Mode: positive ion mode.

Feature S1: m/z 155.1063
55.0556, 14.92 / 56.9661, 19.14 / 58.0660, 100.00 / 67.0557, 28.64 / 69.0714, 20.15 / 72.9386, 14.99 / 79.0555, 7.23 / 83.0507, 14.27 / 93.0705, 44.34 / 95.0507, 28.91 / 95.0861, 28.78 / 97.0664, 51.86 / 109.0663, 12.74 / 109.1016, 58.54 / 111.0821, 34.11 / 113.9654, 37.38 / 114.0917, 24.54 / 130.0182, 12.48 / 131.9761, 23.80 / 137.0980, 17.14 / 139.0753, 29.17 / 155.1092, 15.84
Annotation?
Composition C9H15O2+; not identified further. A better scan would help confirm this. Much of the strong signal is not assigned to this ion. RT 1.0 min.

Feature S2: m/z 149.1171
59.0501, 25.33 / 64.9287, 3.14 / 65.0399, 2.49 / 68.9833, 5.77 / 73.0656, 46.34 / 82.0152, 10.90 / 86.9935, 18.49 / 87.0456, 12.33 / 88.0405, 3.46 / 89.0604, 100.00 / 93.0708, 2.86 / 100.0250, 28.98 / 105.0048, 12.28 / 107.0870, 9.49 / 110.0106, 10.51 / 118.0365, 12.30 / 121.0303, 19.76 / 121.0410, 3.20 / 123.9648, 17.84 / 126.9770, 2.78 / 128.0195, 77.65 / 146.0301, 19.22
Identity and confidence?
Ion C7H17O3+, likely [M+H]+ of C7H16O3; structure open. RT 1.1 min.

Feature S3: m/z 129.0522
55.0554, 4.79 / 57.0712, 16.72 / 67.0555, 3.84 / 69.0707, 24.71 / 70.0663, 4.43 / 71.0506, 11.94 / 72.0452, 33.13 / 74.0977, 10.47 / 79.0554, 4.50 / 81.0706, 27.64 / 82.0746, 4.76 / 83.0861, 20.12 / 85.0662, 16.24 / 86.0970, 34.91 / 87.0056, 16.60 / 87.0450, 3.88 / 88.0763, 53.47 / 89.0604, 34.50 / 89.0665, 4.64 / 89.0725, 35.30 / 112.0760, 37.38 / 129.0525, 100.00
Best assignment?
Losses from the precursor: C3H6 to 87.0056. Low-mass fragments fit 89.0604 C4H9O2+, 72.0452 C3H6NO+. RT 1.1 min.

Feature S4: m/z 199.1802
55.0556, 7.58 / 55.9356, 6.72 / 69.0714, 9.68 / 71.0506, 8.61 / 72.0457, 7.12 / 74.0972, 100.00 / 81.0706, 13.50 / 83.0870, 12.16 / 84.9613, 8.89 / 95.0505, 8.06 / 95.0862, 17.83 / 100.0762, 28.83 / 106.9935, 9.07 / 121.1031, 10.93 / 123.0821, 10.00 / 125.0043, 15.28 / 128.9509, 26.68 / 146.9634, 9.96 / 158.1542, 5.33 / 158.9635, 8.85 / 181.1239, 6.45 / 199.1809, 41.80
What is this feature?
Ion C11H23N2O+, likely [M+H]+ of C11H22N2O; structure open. Class: Organic carbonic acids and derivatives. A better scan would help confirm this. RT 1.1 min.
Ranked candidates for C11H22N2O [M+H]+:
- 3-cyclohexyl-1,1-diethylurea, CCN(CC)C(=O)NC1CCCCC1, p=0.29
- something else, p=0.71
Assigned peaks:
- 74.0972 C4H12N+
- 81.0706 C6H9+
- 95.0862 C7H11+
- 100.0762 C5H10NO+ (C6H13N lost)
- 158.1542 C9H20NO+ (C2H3N lost)
- 199.1809 precursor

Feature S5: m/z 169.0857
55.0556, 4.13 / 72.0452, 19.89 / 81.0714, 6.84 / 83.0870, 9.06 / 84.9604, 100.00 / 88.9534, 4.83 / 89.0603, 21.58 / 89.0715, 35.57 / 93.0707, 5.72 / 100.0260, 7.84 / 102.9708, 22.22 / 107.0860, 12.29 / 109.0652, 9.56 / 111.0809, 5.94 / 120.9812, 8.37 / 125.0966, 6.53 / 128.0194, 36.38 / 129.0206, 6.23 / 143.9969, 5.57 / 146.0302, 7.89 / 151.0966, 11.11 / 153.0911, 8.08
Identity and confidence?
Ion C9H13O3+, likely [M+H]+ of C9H12O3; structure open. Much of the strong signal is not assigned to this ion. RT 1.1 min.

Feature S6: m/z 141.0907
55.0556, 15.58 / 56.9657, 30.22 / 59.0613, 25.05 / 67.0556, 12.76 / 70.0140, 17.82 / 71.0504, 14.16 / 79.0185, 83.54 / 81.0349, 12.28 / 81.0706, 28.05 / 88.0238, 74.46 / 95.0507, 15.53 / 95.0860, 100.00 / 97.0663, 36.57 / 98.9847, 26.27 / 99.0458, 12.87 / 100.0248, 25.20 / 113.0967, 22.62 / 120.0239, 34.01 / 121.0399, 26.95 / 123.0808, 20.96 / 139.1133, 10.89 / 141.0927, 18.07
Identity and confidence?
Composition C8H13O2+; not identified further. Much of the strong signal is not assigned to this ion. RT 1.1 min.

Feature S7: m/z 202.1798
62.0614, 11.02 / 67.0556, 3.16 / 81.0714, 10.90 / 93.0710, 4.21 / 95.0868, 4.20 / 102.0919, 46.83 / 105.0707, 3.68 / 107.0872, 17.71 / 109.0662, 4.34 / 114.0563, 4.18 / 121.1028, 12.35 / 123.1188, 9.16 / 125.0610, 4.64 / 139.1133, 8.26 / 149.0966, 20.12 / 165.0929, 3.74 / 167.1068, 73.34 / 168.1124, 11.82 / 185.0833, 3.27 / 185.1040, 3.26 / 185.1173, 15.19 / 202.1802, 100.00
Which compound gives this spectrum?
Composition C11H24NO2+; not identified further. A better scan would help confirm this. RT 1.1 min.

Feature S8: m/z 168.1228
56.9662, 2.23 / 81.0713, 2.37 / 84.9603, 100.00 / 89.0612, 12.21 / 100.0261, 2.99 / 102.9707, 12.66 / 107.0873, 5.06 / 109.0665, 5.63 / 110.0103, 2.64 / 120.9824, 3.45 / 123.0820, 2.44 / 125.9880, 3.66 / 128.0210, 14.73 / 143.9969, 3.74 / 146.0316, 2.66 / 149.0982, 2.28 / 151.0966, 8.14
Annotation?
Composition C6H18NO4+; not identified further. Much of the strong signal is not assigned to this ion. RT 1.1 min.

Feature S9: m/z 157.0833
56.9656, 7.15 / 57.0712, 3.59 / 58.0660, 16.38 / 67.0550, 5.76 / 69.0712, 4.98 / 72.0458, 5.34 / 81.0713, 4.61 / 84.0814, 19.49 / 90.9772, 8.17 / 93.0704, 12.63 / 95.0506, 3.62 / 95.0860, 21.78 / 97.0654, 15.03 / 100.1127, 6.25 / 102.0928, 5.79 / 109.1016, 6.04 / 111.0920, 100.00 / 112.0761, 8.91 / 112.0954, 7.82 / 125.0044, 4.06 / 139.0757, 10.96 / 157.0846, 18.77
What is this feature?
Low-mass fragments fit 111.0920 C6H11N2+, 84.0814 C5H10N+. RT 1.1 min.

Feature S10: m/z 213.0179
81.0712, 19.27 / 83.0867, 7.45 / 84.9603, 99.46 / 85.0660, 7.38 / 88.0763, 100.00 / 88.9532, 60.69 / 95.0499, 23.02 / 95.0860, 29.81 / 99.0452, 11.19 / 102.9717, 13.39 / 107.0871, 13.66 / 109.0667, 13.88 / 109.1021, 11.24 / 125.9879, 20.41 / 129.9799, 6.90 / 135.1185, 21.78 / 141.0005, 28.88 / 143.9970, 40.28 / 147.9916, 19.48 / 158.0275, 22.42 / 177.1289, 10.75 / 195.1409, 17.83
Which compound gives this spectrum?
Low-mass fragments fit 99.0452 C5H7O2+. RT 1.1 min.

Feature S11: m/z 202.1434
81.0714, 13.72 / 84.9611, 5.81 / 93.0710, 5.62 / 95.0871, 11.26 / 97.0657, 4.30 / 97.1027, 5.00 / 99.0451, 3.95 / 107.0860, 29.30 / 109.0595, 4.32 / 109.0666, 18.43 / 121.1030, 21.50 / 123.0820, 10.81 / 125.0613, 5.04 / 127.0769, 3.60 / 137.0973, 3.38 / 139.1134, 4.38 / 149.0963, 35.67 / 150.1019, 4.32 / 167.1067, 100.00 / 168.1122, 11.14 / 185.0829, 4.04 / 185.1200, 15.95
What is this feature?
Ion formula probably C10H20NO3+. This spectrum alone may not be enough to confirm it. RT 1.1 min.
Assigned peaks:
- 93.0710 C7H9+
- 97.0657 C6H9O+
- 107.0860 C8H11+ (C2H9NO3 lost)
- 149.0963 C10H13O+ (2 H2O + NH3 lost)
- 167.1067 C10H15O2+ (H2O + NH3 lost)

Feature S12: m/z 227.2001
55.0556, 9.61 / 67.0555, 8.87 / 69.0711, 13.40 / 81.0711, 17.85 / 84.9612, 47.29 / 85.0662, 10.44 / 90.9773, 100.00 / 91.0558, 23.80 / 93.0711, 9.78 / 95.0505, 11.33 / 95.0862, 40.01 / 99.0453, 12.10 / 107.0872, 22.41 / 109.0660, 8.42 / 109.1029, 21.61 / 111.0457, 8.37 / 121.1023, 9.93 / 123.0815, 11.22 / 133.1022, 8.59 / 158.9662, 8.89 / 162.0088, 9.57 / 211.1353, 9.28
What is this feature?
Ion C14H27O2+, likely [M+H]+ of C14H26O2; structure open. Much of the strong signal is not assigned to this ion. RT 1.1 min.

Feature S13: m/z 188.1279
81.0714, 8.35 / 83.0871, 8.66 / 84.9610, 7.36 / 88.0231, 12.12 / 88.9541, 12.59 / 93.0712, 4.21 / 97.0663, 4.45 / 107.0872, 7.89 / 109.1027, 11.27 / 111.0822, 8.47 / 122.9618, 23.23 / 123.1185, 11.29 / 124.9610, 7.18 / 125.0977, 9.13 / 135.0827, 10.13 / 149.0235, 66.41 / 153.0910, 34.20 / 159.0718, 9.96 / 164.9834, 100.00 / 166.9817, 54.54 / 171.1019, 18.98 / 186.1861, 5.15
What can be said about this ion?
Ion C9H18NO3+, likely [M+NH4]+ of C9H14O3; structure open. Much of the strong signal is not assigned to this ion. RT 1.2 min.

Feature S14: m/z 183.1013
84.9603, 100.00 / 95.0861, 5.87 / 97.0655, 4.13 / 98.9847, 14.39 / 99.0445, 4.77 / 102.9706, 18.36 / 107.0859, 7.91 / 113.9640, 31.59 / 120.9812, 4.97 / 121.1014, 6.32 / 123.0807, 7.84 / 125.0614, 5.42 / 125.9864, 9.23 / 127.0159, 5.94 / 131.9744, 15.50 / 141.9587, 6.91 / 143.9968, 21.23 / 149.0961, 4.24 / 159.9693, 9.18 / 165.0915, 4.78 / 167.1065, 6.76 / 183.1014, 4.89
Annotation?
Ion formula probably C10H15O3+. This spectrum alone may not be enough to confirm it. Much of the strong signal is not assigned to this ion. RT 1.2 min.

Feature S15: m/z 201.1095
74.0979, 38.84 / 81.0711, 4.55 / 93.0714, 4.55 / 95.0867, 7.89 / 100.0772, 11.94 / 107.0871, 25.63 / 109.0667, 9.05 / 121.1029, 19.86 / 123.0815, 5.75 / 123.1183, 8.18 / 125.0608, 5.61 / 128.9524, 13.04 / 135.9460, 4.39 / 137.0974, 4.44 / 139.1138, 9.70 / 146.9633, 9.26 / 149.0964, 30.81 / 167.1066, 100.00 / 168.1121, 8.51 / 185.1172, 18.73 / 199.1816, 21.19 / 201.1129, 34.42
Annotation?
Ion formula probably C8H18NaO4+. This ion alone may not settle the call. Much of the strong signal is not assigned to this ion. RT 1.2 min.

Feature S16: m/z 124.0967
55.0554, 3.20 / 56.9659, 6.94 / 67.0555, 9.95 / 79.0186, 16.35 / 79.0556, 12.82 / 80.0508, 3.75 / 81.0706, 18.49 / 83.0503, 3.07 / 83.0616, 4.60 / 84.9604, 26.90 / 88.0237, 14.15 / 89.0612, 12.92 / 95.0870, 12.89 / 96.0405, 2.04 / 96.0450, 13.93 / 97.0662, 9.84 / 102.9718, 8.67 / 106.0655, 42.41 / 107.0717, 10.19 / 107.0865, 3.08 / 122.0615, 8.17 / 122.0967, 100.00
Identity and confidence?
No annotation. RT 1.2 min.

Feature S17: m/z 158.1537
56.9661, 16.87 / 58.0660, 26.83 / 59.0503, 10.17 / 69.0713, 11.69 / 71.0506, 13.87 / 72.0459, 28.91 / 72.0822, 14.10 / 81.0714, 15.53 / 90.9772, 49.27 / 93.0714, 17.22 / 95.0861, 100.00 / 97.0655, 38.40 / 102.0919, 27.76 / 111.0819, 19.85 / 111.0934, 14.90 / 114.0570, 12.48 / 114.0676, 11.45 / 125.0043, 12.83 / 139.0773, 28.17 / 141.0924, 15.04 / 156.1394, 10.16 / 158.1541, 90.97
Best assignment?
Ion C9H20NO+, likely [M+H]+ of C9H19NO; structure open. RT 1.2 min.

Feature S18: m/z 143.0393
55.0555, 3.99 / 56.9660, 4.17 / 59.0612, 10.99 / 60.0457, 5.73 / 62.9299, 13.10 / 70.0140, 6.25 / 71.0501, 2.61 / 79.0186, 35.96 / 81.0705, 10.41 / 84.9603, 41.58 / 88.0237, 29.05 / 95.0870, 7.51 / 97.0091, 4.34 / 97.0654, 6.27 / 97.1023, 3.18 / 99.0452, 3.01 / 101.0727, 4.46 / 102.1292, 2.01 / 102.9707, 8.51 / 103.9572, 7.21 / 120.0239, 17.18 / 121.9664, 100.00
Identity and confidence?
Low-mass fragments fit 97.0654 C6H9O+, 81.0705 C6H9+. RT 1.2 min.

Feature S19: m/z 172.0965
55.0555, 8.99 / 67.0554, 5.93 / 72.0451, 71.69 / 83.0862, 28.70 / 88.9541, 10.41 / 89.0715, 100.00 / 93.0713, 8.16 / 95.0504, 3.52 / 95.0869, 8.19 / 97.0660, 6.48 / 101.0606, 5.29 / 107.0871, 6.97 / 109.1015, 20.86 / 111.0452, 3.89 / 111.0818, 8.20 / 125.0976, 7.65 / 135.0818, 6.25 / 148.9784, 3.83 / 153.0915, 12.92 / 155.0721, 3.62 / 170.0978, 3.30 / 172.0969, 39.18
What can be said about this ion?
Ion formula probably C8H14NO3+. RT 1.2 min.

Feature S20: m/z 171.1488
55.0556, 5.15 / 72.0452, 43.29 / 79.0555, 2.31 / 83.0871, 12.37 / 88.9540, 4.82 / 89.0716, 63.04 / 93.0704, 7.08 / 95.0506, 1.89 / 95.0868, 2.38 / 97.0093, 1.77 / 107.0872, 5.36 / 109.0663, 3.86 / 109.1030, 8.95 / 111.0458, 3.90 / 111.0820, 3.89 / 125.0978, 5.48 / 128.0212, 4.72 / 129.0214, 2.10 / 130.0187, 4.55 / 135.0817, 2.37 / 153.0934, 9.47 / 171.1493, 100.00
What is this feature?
Ion C9H19N2O+, likely [M+H]+ of C9H18N2O; structure open. A better scan would help confirm this. RT 1.2 min.
Assigned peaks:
- 72.0452 C3H6NO+ (C6H13N lost)
- 89.0716 C3H9N2O+ (C6H10 lost)
- 93.0704 C7H9+ (C2H10N2O lost)
- 171.1493 precursor

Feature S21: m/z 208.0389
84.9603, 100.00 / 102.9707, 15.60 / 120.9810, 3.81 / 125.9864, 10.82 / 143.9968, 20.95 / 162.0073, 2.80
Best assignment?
Probably not a sample metabolite as such: calcium adduct ion, CaC7H10N3O2+. RT 1.2 min.

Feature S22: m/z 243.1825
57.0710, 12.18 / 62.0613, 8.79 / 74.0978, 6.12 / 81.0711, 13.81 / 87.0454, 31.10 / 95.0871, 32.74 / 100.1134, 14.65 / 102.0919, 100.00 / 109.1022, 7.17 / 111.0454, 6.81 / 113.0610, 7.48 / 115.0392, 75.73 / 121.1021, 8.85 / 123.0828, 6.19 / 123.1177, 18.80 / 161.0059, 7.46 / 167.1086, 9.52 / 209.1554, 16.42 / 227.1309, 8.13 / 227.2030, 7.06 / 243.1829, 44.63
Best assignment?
Low-mass fragments fit 123.1177 C9H15+, 121.1021 C9H13+, 109.1022 C8H13+, 102.0919 C5H12NO+, 57.0710 C4H9+. RT 1.2 min.

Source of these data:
Source given for the study: Law enforcement seizures, Powder
Preparation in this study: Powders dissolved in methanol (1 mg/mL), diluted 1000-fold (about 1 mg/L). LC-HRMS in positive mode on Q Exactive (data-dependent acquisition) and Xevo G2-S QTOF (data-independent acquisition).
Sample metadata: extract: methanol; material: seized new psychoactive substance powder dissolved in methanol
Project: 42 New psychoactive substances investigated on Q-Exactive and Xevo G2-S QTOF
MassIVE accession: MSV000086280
